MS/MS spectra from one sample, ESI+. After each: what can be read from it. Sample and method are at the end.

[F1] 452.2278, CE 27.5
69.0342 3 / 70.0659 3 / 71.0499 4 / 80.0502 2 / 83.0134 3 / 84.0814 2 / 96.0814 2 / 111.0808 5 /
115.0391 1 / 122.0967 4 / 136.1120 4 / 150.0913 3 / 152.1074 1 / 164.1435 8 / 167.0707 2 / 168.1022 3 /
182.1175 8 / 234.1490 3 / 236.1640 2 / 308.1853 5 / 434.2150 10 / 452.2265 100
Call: C23H34NO8+; most likely C23H33NO8 as [M+H]+. No structure assigned.
Peak assignments: 452.2265: precursor | 308.1853: C17H26NO4+ | 236.1640: C14H22NO2+ | 234.1490: C14H20NO2+ | 182.1175: C10H16NO2+ | 168.1022: C9H14NO2+ | 167.0707: C9H11O3+ | 164.1435: C11H18N+ | 152.1074: C9H14NO+ | 150.0913: C9H12NO+ | 136.1120: C9H14N+ | 122.0967: C8H12N+ | 115.0391: C5H7O3+ | 111.0808: C7H11O+ | 96.0814: C6H10N+ | 84.0814: C5H10N+ | 83.0134: C4H3O2+ | 80.0502: C5H6N+ | 71.0499: C4H7O+ | 70.0659: C4H8N+ | 69.0342: C4H5O+

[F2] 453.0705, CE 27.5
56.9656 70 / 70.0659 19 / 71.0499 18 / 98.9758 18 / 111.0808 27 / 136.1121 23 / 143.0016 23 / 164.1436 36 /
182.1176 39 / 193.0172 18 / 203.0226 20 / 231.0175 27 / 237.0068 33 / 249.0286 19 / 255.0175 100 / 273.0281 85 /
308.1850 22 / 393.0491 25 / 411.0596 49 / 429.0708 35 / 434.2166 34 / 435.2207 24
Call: Probably not a sample metabolite as such: calcium adduct ion, CaC18H21O11+.

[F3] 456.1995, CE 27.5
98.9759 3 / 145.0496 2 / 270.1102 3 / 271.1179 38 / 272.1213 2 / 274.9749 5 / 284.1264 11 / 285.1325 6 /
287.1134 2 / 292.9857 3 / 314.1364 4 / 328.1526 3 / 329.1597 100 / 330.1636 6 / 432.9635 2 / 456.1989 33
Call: Ion formula probably C23H31NNaO7+.
Peak assignments: 456.1989: precursor | 329.1597: C16H25O7+ | 285.1325: C14H21O6+ | 284.1264: C15H19NNaO3+ | 271.1179: C13H19O6+

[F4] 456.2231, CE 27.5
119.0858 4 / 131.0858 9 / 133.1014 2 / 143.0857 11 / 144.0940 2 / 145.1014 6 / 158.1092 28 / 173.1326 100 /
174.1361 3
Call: Ion formula probably C22H34NO9+.
Peak assignments: 173.1326: C13H17+ | 158.1092: C12H14+• | 145.1014: C11H13+ | 143.0857: C11H11+ | 131.0858: C10H11+ | 119.0858: C9H11+

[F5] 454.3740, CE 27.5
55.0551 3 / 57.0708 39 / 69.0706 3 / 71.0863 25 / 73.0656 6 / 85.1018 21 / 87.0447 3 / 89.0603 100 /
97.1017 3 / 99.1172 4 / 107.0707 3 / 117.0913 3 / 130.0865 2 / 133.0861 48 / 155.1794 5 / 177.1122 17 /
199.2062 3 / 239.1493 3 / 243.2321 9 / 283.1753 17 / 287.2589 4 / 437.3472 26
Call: Tentatively CCCCCCCCCCCOCCOCCOCCOCCOCCOCCO or a related isomer (C23H48O7, [M+NH4]+). Class: Organooxygen compounds.
Peak assignments: 437.3472: C23H49O7+ loss of NH3 | 283.1753: C12H27O7+ | 243.2321: C15H31O2+ | 177.1122: C8H17O4+ | 155.1794: C11H23+ | 133.0861: C6H13O3+ | 99.1172: C7H15+ | 89.0603: C4H9O2+ | 85.1018: C6H13+ | 73.0656: C4H9O+ | 71.0863: C5H11+ | 57.0708: C4H9+
Structure candidates for C23H48O7 [M+NH4]+, most likely first: CCCCCCCCCCCOCCOCCOCCOCCOCCOCCO: 0.67 | not listed: 0.33

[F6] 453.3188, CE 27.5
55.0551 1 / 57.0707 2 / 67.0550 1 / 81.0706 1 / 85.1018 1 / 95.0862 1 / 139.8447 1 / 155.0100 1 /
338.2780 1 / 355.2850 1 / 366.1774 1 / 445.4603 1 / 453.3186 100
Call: Ion formula probably C24H46NaO6+.
Peak assignments: 453.3186: precursor | 355.2850: C21H39O4+ loss of C3H7NaO2 | 95.0862: C7H11+ | 85.1018: C6H13+ | 81.0706: C6H9+ | 67.0550: C5H7+ | 57.0707: C4H9+ | 55.0551: C4H7+
Structure candidates for C24H46O6 [M+Na]+, most likely first: Sorbitan stearate, CCCCCCCCCCCCCCCCCC(=O)OCC(O)C1OCC(O)C1O: 0.43 | not listed: 0.57

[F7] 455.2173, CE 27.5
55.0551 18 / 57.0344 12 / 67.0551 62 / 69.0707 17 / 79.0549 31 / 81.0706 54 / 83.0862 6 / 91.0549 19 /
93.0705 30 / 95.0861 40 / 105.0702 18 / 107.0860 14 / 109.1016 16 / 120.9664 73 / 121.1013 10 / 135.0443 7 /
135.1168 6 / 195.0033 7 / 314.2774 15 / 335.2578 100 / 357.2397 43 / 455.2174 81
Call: Ion formula C21H37NaO7P+; adduct and structure open. Class: Glycerophospholipids.
Peak assignments: 455.2174: precursor | 357.2397: C21H34NaO3+ loss of H3PO4 | 195.0033: C3H9NaO6P+ | 135.1168: C10H15+ | 135.0443: C8H7O2+ | 121.1013: C9H13+ | 109.1016: C8H13+ | 107.0860: C8H11+ | 105.0702: C8H9+ | 95.0861: C7H11+ | 93.0705: C7H9+ | 91.0549: C7H7+ | 83.0862: C6H11+ | 81.0706: C6H9+ | 79.0549: C6H7+ | 69.0707: C5H9+ | 67.0551: C5H7+ | 57.0344: C3H5O+ | 55.0551: C4H7+

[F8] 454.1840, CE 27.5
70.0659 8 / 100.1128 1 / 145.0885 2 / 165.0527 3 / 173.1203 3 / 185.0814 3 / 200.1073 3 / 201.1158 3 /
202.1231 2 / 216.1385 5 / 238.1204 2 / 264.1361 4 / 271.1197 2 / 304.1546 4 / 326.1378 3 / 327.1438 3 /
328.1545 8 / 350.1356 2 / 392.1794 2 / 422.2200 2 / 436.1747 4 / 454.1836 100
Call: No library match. Formula: undetermined. Precursor loses H2O to 436.1747.

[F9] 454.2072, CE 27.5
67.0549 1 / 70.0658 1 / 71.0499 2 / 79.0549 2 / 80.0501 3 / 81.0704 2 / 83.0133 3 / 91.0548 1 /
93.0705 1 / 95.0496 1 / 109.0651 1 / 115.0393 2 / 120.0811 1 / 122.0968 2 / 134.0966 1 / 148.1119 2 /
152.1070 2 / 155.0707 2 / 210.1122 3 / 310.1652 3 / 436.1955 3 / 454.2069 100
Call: Ion formula probably C22H32NO9+.
Peak assignments: 454.2069: precursor | 436.1955: C22H30NO8+ loss of H2O | 310.1652: C16H24NO5+ | 210.1122: C11H16NO3+ | 155.0707: C8H11O3+ | 152.1070: C9H14NO+ | 148.1119: C10H14N+ | 134.0966: C9H12N+ | 122.0968: C8H12N+ | 120.0811: C8H10N+ | 115.0393: C5H7O3+ | 109.0651: C7H9O+ | 95.0496: C6H7O+ | 93.0705: C7H9+ | 91.0548: C7H7+ | 83.0133: C4H3O2+ | 81.0704: C6H9+ | 80.0501: C5H6N+ | 79.0549: C6H7+ | 71.0499: C4H7O+ | 70.0658: C4H8N+ | 67.0549: C5H7+

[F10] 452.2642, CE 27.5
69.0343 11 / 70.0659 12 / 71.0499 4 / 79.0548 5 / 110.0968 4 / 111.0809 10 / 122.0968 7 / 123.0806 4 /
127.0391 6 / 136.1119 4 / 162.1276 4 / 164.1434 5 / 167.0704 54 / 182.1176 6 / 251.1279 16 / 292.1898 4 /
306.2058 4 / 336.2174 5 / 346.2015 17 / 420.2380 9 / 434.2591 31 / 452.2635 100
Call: C24H38NO7+; most likely C24H37NO7 as [M+H]+. No structure assigned.
Peak assignments: 452.2635: precursor | 420.2380: C23H34NO6+ loss of CH4O | 346.2015: C20H28NO4+ | 336.2174: C19H30NO4+ | 306.2058: C18H28NO3+ | 292.1898: C17H26NO3+ | 251.1279: C14H19O4+ | 182.1176: C10H16NO2+ | 167.0704: C9H11O3+ | 164.1434: C11H18N+ | 162.1276: C11H16N+ | 136.1119: C9H14N+ | 127.0391: C6H7O3+ | 123.0806: C8H11O+ | 122.0968: C8H12N+ | 111.0809: C7H11O+ | 110.0968: C7H12N+ | 79.0548: C6H7+ | 71.0499: C4H7O+ | 70.0659: C4H8N+ | 69.0343: C4H5O+

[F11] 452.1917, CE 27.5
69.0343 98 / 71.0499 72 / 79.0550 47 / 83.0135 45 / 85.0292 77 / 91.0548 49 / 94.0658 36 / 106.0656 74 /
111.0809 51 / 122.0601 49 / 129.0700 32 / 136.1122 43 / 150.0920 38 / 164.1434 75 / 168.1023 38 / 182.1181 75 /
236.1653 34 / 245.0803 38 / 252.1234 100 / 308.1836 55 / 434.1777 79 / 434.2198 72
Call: Ion formula probably C22H30NO9+.
Peak assignments: 252.1234: C13H18NO4+ | 245.0803: C14H13O4+ | 236.1653: C14H22NO2+ | 182.1181: C10H16NO2+ | 168.1023: C9H14NO2+ | 164.1434: C11H18N+ | 150.0920: C9H12NO+ | 136.1122: C9H14N+ | 129.0700: C10H9+ | 122.0601: C7H8NO+ | 111.0809: C7H11O+ | 106.0656: C7H8N+ | 94.0658: C6H8N+ | 91.0548: C7H7+ | 85.0292: C4H5O2+ | 83.0135: C4H3O2+ | 79.0550: C6H7+ | 71.0499: C4H7O+ | 69.0343: C4H5O+

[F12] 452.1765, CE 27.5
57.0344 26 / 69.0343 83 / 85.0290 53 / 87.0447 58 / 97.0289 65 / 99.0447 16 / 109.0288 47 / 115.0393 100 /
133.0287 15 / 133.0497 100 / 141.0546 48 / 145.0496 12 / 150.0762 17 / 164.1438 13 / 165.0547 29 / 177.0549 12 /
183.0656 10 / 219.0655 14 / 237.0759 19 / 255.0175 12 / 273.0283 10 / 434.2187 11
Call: Tentatively COc1cc(OC2OC(COC3OCC(O)(CO)C3O)C(O)C(O)C2O)ccc1O or a related isomer (C18H26O12, [M+NH4]+).
Peak assignments: 237.0759: C12H13O5+ | 219.0655: C12H11O4+ | 183.0656: C9H11O4+ | 177.0549: C10H9O3+ | 165.0547: C9H9O3+ | 164.1438: C11H18N+ | 150.0762: C5H12NO4+ | 145.0496: C6H9O4+ | 141.0546: C7H9O3+ | 133.0497: C5H9O4+ | 133.0287: C8H5O2+ | 115.0393: C5H7O3+ | 109.0288: C6H5O2+ | 99.0447: C5H7O2+ | 97.0289: C5H5O2+ | 87.0447: C4H7O2+ | 85.0290: C4H5O2+ | 69.0343: C4H5O+ | 57.0344: C3H5O+
Structure candidates for C18H26O12 [M+NH4]+, most likely first: COc1cc(OC2OC(COC3OCC(O)(CO)C3O)C(O)C(O)C2O)ccc1O: 0.32 | COc1cc(OC2OC(CO)C(O)C(O)C2OC2OCC(O)(CO)C2O)ccc1O: 0.05 | not listed: 0.63

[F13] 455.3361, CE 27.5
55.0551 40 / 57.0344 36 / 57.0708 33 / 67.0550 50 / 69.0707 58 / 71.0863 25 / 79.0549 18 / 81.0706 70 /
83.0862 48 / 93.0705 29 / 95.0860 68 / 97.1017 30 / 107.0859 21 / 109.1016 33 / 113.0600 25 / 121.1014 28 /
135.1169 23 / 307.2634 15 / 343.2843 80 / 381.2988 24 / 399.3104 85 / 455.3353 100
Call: Ion formula probably C26H47O6+.
Peak assignments: 455.3353: precursor | 399.3104: C23H43O5+ loss of C3H4O | 381.2988: C23H41O4+ loss of C3H6O2 | 343.2843: C20H39O4+ | 307.2634: C20H35O2+ | 135.1169: C10H15+ | 121.1014: C9H13+ | 113.0600: C6H9O2+ | 109.1016: C8H13+ | 107.0859: C8H11+ | 97.1017: C7H13+ | 95.0860: C7H11+ | 93.0705: C7H9+ | 83.0862: C6H11+ | 81.0706: C6H9+ | 79.0549: C6H7+ | 71.0863: C5H11+ | 69.0707: C5H9+ | 67.0550: C5H7+ | 57.0708: C4H9+ | 57.0344: C3H5O+ | 55.0551: C4H7+

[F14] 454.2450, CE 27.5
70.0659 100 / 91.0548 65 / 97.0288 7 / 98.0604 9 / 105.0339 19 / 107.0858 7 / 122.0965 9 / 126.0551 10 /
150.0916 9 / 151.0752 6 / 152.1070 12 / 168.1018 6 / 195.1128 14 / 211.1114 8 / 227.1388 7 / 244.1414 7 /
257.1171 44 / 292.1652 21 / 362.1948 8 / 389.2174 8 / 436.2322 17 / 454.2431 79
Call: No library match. Formula: undetermined. Fragments with one fitting formula: 152.1070 C9H14NO+, 150.0916 C9H12NO+, 126.0551 C6H8NO2+, 122.0965 C8H12N+, 107.0858 C8H11+, 98.0604 C5H8NO+, 97.0288 C5H5O2+, 91.0548 C7H7+.

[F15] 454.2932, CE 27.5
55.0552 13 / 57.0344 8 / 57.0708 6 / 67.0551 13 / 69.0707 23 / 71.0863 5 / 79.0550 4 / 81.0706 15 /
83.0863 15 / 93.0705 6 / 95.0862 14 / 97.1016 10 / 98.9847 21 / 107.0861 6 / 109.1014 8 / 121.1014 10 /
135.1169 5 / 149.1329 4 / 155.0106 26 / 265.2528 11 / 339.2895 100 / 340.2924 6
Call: Ion formula C21H45NO7P+; adduct and structure open. Class: Glycerophospholipids.
Peak assignments: 265.2528: C18H33O+ | 155.0106: C3H8O5P+ | 135.1169: C10H15+ | 121.1014: C9H13+ | 109.1014: C8H13+ | 107.0861: C8H11+ | 98.9847: H4O4P+ | 97.1016: C7H13+ | 95.0862: C7H11+ | 93.0705: C7H9+ | 83.0863: C6H11+ | 81.0706: C6H9+ | 71.0863: C5H11+ | 69.0707: C5H9+ | 67.0551: C5H7+ | 57.0708: C4H9+ | 57.0344: C3H5O+ | 55.0552: C4H7+

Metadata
Source given for the study: Stemona japonica
Mass spectrometer: Q Exactive
Data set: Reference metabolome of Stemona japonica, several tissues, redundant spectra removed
